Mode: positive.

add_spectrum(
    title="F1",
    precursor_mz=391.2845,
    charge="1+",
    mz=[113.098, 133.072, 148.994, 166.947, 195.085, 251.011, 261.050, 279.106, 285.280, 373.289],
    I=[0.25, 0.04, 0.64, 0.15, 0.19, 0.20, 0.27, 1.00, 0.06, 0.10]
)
Best ion formula, uncertain: C24H39O4+. This scan alone may not settle the call. Much of the strong signal is not assigned to this ion. Observed at 22.7 min.

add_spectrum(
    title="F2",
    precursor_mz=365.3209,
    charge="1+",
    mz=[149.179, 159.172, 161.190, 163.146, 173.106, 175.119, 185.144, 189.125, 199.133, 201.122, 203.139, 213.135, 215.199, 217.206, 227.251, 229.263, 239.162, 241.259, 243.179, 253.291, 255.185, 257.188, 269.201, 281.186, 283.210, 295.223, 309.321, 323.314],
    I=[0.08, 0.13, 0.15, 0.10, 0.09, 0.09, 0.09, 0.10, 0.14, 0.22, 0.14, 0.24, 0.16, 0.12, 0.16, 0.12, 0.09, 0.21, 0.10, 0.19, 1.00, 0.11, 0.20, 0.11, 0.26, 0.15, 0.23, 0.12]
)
Best ion formula, uncertain: C27H41+. Possibly formed in the source. Much of the strong signal is not assigned to this ion. Observed at 22.9 min.

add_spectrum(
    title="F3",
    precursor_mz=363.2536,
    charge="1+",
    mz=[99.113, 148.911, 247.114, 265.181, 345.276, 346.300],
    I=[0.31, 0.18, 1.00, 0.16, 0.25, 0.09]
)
The ion is C22H35O4+. This scan alone may not settle the call. Much of the strong signal is not assigned to this ion. Observed at 23.5 min.

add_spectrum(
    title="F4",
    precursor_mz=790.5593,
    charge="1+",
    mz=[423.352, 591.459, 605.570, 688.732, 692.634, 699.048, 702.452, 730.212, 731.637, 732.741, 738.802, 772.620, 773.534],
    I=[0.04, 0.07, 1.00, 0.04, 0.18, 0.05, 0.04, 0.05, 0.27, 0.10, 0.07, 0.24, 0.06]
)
The ion is C42H81NO10P+. This scan alone may not settle the call. Observed at 23.5 min.

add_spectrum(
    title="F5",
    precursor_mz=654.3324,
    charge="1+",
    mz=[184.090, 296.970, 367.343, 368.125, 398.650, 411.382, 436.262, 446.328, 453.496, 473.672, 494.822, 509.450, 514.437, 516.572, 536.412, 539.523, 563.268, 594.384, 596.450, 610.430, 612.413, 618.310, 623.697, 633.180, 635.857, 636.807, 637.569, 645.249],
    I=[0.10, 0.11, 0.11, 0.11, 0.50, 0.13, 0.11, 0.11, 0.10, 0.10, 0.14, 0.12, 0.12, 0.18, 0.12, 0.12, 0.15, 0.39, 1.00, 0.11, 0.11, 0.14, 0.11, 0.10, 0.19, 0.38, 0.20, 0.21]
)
Losses from the precursor: 2 H2O to 618.310, C3H9NO2 to 563.268. Observed at 24.3 min.

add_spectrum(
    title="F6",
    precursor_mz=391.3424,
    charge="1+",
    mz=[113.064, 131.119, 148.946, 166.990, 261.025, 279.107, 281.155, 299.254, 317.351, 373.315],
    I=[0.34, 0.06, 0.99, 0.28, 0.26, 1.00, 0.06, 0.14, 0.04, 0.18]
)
The ion is C22H47O5+. This scan alone may not settle the call. Much of the strong signal is not assigned to this ion. Observed at 24.8 min.

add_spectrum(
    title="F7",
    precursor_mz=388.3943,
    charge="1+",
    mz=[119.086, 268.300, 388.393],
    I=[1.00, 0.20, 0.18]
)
Likely formula C27H50N ([M]+, ion C27H50N+). Observed at 25.1 min.
Peaks:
388.393 precursor
268.300 C18H38N+
119.086 C9H11+
Possible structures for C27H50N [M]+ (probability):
(4-ethylphenyl)methyl-hexadecyl-dimethylazanium, CCCCCCCCCCCCCCCC[N+](C)(C)Cc1ccc(CC)cc1 46%
none of these 54%

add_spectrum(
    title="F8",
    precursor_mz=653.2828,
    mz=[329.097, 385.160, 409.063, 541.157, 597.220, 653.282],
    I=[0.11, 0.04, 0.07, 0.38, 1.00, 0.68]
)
Losses from the precursor: C4H8 to 597.220. Candidate ion formulas, none certain: C29H49O14S+ (93% of fragment height). Observed at 25.8 min.

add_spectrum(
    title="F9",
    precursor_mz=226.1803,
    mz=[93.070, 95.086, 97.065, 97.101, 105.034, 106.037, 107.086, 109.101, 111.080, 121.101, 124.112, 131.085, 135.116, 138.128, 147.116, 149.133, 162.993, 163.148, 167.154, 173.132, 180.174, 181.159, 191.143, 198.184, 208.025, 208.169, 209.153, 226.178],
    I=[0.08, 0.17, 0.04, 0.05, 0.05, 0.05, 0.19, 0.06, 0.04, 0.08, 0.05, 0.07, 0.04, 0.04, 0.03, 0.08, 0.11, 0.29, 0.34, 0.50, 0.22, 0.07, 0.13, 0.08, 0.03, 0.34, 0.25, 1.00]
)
Losses from the precursor: NH3 to 209.153, H2O to 208.169, H2O + NH3 to 191.143, CH2O2 to 180.174. By mass alone: 167.154 C10H19N2+, 163.148 C12H19+, 149.133 C11H17+, 138.128 C9H16N+, 124.112 C8H14N+, 121.101 C9H13+, 109.101 C8H13+, 107.086 C8H11+, 97.101 C7H13+, 95.086 C7H11+, 93.070 C7H9+. Observed at 26.0 min.

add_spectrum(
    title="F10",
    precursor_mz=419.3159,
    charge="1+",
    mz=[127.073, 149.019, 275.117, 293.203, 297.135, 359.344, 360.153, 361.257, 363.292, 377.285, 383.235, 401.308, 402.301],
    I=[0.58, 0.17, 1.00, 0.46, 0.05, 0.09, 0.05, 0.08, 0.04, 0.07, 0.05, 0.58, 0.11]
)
Best ion formula, uncertain: C26H43O4+. Much of the strong signal is not assigned to this ion. Observed at 26.2 min.

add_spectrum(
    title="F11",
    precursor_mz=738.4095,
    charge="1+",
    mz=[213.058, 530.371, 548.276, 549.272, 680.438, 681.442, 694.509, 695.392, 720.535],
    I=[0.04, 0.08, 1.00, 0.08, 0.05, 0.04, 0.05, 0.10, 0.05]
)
Candidate ion formulas, none certain: C35H64NO13S+ (59% of fragment height). Observed at 26.3 min.

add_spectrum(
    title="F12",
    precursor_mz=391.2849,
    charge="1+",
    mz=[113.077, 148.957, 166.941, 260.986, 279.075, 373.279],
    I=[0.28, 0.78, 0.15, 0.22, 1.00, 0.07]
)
Best ion formula, uncertain: C24H39O4+. This scan alone may not settle the call. Much of the strong signal is not assigned to this ion. Observed at 26.9 min.

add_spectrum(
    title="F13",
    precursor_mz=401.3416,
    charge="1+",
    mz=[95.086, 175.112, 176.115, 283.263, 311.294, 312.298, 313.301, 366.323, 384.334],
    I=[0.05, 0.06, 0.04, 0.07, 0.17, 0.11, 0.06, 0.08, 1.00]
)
The ion is C27H45O2+. Much of the strong signal is not assigned to this ion. Observed at 27.1 min.

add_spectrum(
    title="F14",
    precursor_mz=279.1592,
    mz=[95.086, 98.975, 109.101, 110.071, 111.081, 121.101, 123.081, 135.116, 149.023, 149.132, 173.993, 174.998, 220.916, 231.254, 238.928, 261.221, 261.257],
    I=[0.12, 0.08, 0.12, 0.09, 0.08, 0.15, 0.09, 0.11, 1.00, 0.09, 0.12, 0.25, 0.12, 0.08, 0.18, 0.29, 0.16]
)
Likely formula C16H22O4 ([M+H]+, ion C16H23O4+). Observed at 27.1 min.
Peaks:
149.132 C11H17+
149.023 C8H5O3+
123.081 C8H11O+
121.101 C9H13+
111.081 C7H11O+
109.101 C8H13+
95.086 C7H11+
Possible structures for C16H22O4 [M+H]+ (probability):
Dibutyl phthalate, CCCCOC(=O)c1ccccc1C(=O)OCCCC 9%
Diisobutyl phthalate, CC(C)COC(=O)c1ccccc1C(=O)OCC(C)C 3%
none of these 88%

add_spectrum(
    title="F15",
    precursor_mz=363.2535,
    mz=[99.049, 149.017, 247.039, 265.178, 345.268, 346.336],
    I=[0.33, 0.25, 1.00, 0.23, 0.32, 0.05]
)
The ion is C22H35O4+. This scan alone may not settle the call. Much of the strong signal is not assigned to this ion. Observed at 27.7 min.

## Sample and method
Species: Homo sapiens
MS platform: LTQ Orbitrap Velos
Material: cultured lung cells, lipid extract
Strain: Calu-3
Treatment: mock infection
Time: 48 h
Method: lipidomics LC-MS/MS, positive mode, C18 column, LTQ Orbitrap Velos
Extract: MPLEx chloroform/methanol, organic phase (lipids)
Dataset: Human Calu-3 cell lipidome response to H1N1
